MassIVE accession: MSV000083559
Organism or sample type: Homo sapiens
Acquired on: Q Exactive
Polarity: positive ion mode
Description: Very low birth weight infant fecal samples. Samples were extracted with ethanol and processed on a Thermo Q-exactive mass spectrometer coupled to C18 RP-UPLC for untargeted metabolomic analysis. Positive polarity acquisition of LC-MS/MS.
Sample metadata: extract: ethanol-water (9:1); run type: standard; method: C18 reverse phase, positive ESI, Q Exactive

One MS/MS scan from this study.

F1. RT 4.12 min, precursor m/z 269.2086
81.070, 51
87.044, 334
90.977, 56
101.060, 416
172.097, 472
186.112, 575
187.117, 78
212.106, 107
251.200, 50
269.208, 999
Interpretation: Not annotated.
